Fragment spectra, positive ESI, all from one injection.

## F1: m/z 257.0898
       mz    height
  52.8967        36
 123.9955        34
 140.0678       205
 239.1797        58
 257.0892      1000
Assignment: Best ion formula, uncertain: C12H14N2NaO3+. Retention time: 2.9 min.

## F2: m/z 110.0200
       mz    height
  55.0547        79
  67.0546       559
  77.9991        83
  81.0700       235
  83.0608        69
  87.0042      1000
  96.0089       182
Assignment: Reads as magnesium adduct ion (MgC2H4N3O+). A better scan would help confirm this. Estimated probability 0.90. Retention time: 3.6 min.

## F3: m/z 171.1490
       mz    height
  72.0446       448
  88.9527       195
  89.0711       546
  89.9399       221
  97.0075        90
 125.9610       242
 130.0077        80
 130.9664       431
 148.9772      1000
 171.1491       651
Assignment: Best ion formula, uncertain: C9H19N2O+. Some main peaks are unassigned, so the spectrum may be mixed. Retention time: 3.6 min.

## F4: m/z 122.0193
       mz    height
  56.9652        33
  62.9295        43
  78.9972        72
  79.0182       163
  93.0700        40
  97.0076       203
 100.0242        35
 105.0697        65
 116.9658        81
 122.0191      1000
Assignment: Not annotated. Retention time: 3.0 min.

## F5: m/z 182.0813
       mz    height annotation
  83.0681        35
  96.8997        39
 113.9636        47
 118.9670        86
 136.0755      1000 C8H10NO+ (CH2O2 lost)
 140.0683        60
 140.9511       153
 164.0706       966 C9H10NO2+ (H2O lost)
Assignment: Likely formula C9H11NO3 ([M+H]+, ion C9H12NO3+). Estimated probability 0.88. Retention time: 2.8 min.
Chance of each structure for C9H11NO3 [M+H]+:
Tyrosine, NC(Cc1ccc(O)cc1)C(=O)O: 13%
none of these: 87%

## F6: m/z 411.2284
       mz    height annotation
  53.9429        20
  72.0811        22
 107.0490       235  C7H7O+
 108.0809        43 C7H10N+
 138.0913       594 C8H12NO+
 168.1018       374 C9H14NO2+
 180.1017      1000 C10H14NO2+
 251.1298        29
 274.1438       513 C16H20NO3+ (C8H11NO lost)
 411.2343       199
Assignment: Likely formula C24H30N2O4 ([M+H]+, ion C24H31N2O4+). Estimated probability 0.88. Retention time: 3.1 min.

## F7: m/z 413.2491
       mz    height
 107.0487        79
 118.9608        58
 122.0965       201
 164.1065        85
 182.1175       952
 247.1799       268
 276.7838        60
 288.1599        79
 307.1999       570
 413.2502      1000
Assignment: Candidate ion formulas, none certain: C17H37N2O9+ (score 0.09, explains 61%). Low-mass fragments fit 122.0965 C8H12N+. Retention time: 3.3 min.

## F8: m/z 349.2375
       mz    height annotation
 107.0855        79  C8H11+
 147.1168        54 C11H15+
 159.1169        70 C12H15+ (C9H18O4 lost)
 241.1950        55 C18H25+ (C3H8O4 lost)
 283.2054        85 C20H27O+ (CH6O3 lost)
 295.2052        86 C21H27O+ (3 H2O lost)
 301.2159       148 C20H29O2+ (CH4O2 lost)
 313.2158        77 C21H29O2+ (2 H2O lost)
 331.2269        59 C21H31O3+ (H2O lost)
 349.2375      1000 C21H33O4+ (precursor)
Assignment: [M+H]+ of C21H32O4; best candidate, uncertain: Alfadolone, CC12CC(=O)C3C(CCC4CC(O)CCC43C)C1CCC2C(=O)CO. Likely class: Steroids and steroid derivatives. Estimated probability 0.61. Retention time: 3.4 min.
Chance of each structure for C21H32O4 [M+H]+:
Alfadolone, CC12CC(=O)C3C(CCC4CC(O)CCC43C)C1CCC2C(=O)CO: 61%
CC(=O)C1(O)CCC2C3CCC4CC(O)CCC4(C)C3C(=O)CC21C: 7%
CC12CCCCC1CCC1C2C2CC3(C(O)O2)C(C(=O)CO)CCC13: 5%
CC12CCC(O)CC1CCC1C2C(=O)CC2(C)C1CCC(=O)C2(C)O: 4%
none of these: 23%

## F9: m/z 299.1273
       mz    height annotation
 107.0491      1000 C7H7O+ (C11H12O3 lost)
 133.0647       271 C9H9O+ (C9H10O3 lost)
 161.0597       185 C10H9O2+ (C8H10O2 lost)
 187.0755       472 C12H11O2+ (C6H8O2 lost)
 225.0901       239 C15H13O2+ (C3H6O2 lost)
 239.1054       170
 253.0860       475 C16H13O3+ (C2H6O lost)
 257.0803       216 C15H13O4+ (C3H6 lost)
 263.1051       965
 281.1155       954
Assignment: Likely Enterolactone, O=C1OCC(Cc2cccc(O)c2)C1Cc1cccc(O)c1 or a close isomer (C18H18O4, [M+H]+). Estimated probability 0.70. Retention time: 3.3 min.
Chance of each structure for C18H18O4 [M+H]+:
Enterolactone, O=C1OCC(Cc2cccc(O)c2)C1Cc1cccc(O)c1: 46%
4,5-bis[(3-hydroxyphenyl)methyl]oxolan-3-one, O=C1COC(Cc2cccc(O)c2)C1Cc1cccc(O)c1: 4%
none of these: 50%

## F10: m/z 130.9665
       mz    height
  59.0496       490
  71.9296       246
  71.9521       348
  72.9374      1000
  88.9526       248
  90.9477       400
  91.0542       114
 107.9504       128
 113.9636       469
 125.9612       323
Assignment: Reads as inorganic or metal-containing ion. Estimated probability 0.80. Retention time: 3.5 min.

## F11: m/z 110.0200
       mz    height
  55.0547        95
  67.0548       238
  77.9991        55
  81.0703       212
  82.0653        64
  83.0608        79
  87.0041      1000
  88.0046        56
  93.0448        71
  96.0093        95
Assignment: Reads as magnesium adduct ion (MgC2H4N3O+). A better scan would help confirm this. Estimated probability 0.90. Retention time: 3.1 min.

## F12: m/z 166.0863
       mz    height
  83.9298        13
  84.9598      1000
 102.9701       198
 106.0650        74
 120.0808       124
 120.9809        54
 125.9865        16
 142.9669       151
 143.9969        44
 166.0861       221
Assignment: Composition C9H12NO2+; not identified further. Some main peaks are unassigned, so the spectrum may be mixed. Retention time: 3.0 min.

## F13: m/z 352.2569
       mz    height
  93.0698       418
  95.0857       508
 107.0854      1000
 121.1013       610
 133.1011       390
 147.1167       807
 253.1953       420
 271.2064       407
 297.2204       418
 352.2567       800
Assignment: Low-mass fragments fit 147.1167 C11H15+, 133.1011 C10H13+, 121.1013 C9H13+, 107.0854 C8H11+, 95.0857 C7H11+, 93.0698 C7H9+. Retention time: 3.4 min.

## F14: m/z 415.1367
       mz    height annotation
 105.0955        43
 261.0613        49 C10H13O8+ (C10H11Na lost)
 283.7650        55
 309.0942      1000 C13H18NaO7+ (C7H6O lost)
 310.0974        53
 415.1335       343 C20H24NaO8+ (precursor)
Assignment: Best ion formula, uncertain: C20H24NaO8+. Estimated probability 0.86. Retention time: 3.5 min.

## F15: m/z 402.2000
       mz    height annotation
  61.0451        32
  66.0983        32
  78.1018        38
  86.0968       157 C5H12N+
 171.9521        40
 280.1801        51 C18H22N3+ (CH7NaO5 lost)
 402.1996      1000 C19H29N3NaO5+ (precursor)
Assignment: Tentatively Thr-Ile-Phe, CCC(C)C(NC(=O)C(N)C(C)O)C(=O)NC(Cc1ccccc1)C(=O)O or a related isomer (C19H29N3O5, [M+Na]+). Another ion of the same compound would help confirm this. Estimated probability 0.52. Retention time: 2.8 min.

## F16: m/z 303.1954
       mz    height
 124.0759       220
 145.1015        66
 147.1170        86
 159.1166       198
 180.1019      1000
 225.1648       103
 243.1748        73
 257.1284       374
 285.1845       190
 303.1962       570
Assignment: Best ion formula, uncertain: C19H27O3+. A better scan would help confirm this. Some main peaks are unassigned, so the spectrum may be mixed. Retention time: 3.6 min.

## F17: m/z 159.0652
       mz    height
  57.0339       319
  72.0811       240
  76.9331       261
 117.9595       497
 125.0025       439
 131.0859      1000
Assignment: Best ion formula, uncertain: C7H11O4+. A better scan would help confirm this. Retention time: 3.3 min.

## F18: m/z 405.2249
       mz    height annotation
 387.2141       112 C21H32NaO5+ (H2O lost)
 388.2170        18
 405.2245      1000 C21H34NaO6+ (precursor)
Assignment: Likely formula C21H34O6 ([M+Na]+, ion C21H34NaO6+). A better scan would help confirm this. Estimated probability 0.91. Retention time: 2.9 min.
Chance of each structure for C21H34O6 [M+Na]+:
Sarcostin, CC(O)C1(O)CCC2(O)C3(O)CC=C4CC(O)CCC4(C)C3CC(O)C12C: 14%
CC(O)C1(O)CCC2(O)C3CC=C4CC(O)CCC4(C)C3C(O)C2(O)C1C: 3%
none of these: 83%

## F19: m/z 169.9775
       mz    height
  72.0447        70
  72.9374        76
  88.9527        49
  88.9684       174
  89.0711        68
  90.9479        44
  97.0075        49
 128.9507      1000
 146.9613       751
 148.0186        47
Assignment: Reads as inorganic or metal-containing ion. Estimated probability 0.80. Retention time: 3.8 min.

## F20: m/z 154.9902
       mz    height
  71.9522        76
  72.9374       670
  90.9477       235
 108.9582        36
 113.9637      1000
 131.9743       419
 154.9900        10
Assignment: Reads as inorganic or metal-containing ion. Estimated probability 0.80. Retention time: 3.4 min.

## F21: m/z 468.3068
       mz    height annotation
 110.0712       796 C5H8N3+
 156.0768      1000 C6H10N3O2+
 240.8414        51
 344.1728        73
 468.3069       343 C24H42N3O6+ (precursor)
Assignment: Best ion formula, uncertain: C24H42N3O6+. Estimated probability 0.65. Retention time: 3.6 min.

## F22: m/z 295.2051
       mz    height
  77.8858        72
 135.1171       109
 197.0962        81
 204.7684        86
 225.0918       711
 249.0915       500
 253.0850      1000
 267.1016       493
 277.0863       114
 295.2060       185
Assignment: Composition C21H27O+; not identified further. A better scan would help confirm this. Retention time: 3.4 min.

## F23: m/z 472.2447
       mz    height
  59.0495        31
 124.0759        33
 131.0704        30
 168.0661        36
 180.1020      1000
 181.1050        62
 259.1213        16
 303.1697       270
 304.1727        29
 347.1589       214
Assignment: Candidate ion formulas, none certain: C25H34N3O6+ (score 0.19, explains 86%). Retention time: 3.8 min.

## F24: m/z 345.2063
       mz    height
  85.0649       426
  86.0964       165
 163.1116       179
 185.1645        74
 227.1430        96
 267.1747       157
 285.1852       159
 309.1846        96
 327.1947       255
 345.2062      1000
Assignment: Neutral losses: 2 H2O to 309.1846, C2H4O2 to 285.1852. Low-mass fragments fit 163.1116 C11H15O+, 86.0964 C5H12N+, 85.0649 C5H9O+. Often a marker: 86.0964 (leucine or isoleucine immonium); isomers are possible. Retention time: 2.9 min.

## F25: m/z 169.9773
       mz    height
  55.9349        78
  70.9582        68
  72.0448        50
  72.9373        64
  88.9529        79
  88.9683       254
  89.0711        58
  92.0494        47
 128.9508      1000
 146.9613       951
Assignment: Reads as inorganic or metal-containing ion. Estimated probability 0.80. Retention time: 3.4 min.

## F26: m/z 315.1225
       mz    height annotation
 107.0494       181  C7H7O+
 123.0446       137 C7H7O2+ (C11H12O3 lost)
 133.0647      1000 C9H9O+ (C9H10O4 lost)
 149.0602       110 C9H9O2+ (C9H10O3 lost)
 165.0553        45 C9H9O3+ (C9H10O2 lost)
 261.0902        30
 264.0784        27
 279.1024        43 C18H15O3+ (2 H2O lost)
 297.1109       166 C18H17O4+ (H2O lost)
 315.1220        37 C18H19O5+ (precursor)
Assignment: Tentatively 6-Hydroxyenterolactone, O=C1OCC(Cc2cccc(O)c2)C1Cc1cc(O)ccc1O or a related isomer (C18H18O5, [M+H]+). Estimated probability 0.52. Retention time: 3.6 min.
Chance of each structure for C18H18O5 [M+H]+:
5-Hydroxyenterolactone, O=C1OCC(Cc2cccc(O)c2)C1Cc1cc(O)cc(O)c1: 26%
4'-Hydroxyenterolactone, O=C1OCC(Cc2ccc(O)c(O)c2)C1Cc1cccc(O)c1: 10%
4-Hydroxyenterolactone, O=C1OCC(Cc2cccc(O)c2)C1Cc1ccc(O)c(O)c1: 8%
6'-Hydroxyenterolactone, O=C1OCC(Cc2cc(O)ccc2O)C1Cc1cccc(O)c1: 4%
6-Hydroxyenterolactone, O=C1OCC(Cc2cccc(O)c2)C1Cc1cc(O)ccc1O: 4%
none of these: 48%

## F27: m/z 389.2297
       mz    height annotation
 371.2194       340 C21H32NaO4+ (H2O lost)
 372.2228        46
 389.2299      1000 C21H34NaO5+ (precursor)
Assignment: [M+Na]+ of C21H34O5; best candidate, uncertain: Arbaprostil, CCCCCC(C)(O)C=CC1C(O)CC(=O)C1CC=CCCCC(=O)O. Estimated probability 0.65. Retention time: 3.4 min.
Chance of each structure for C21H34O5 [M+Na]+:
Arbaprostil, CCCCCC(C)(O)C=CC1C(O)CC(=O)C1CC=CCCCC(=O)O: 65%
Prostaglandin E2 methyl ester, CCCCCC(O)C=CC1C(O)CC(=O)C1CC=CCCCC(=O)OC: 4%
CCCCCC(O)C=CC1C(CCCCCCC(=O)O)=C(C=O)CC1O: 3%
none of these: 28%

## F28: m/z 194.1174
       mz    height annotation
  58.0656       196 C3H8N+ (C8H8O2 lost)
  71.9520        88
 107.0489        24
 111.9682        25
 124.1120        29 C8H14N+ (C3H2O2 lost)
 130.9888        47
 135.0439       600 C8H7O2+ (C3H9N lost)
 138.1274        55 C9H16N+ (C2O2 lost)
 166.1225        52 C10H16NO+ (CO lost)
 194.1174      1000 C11H16NO2+ (precursor)
Assignment: [M]+ of C11H16NO2; best candidate, uncertain: (4-carboxyphenyl)methyl-trimethylazanium, C[N+](C)(C)Cc1ccc(C(=O)O)cc1. Estimated probability 0.56. Retention time: 3.0 min.
Chance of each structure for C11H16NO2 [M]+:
(4-carboxyphenyl)methyl-trimethylazanium, C[N+](C)(C)Cc1ccc(C(=O)O)cc1: 56%
(3-carboxyphenyl)methyl-trimethylazanium, C[N+](C)(C)Cc1cccc(C(=O)O)c1: 6%
none of these: 38%

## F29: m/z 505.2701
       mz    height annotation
 107.0493       261  C7H7O+
 127.1115        67 C8H15O+
 150.0914        94 C9H12NO+
 168.1021      1000 C9H14NO2+
 214.1227       114 C14H16NO+
 268.1234        63
 274.1426       667 C16H20NO3+
 275.1753       349 C16H23N2O2+
 293.1849       489 C16H25N2O3+
 399.2263       588 C23H31N2O4+ (C7H6O lost)
Assignment: Likely formula C30H36N2O5 ([M+H]+, ion C30H37N2O5+). Estimated probability 0.75. Retention time: 3.8 min.

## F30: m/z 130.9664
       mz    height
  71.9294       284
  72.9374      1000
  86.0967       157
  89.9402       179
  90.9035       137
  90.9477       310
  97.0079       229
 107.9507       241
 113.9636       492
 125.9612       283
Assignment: Reads as inorganic or metal-containing ion. Estimated probability 0.80. Retention time: 2.9 min.

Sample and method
Sample origin: Rattus
Mass spectrometer: Q Exactive
Preparation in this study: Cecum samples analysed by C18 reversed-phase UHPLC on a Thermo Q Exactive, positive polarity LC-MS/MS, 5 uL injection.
Material: cecum
Method: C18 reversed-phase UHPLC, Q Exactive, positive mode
Dataset: SEED - Rat Cecum
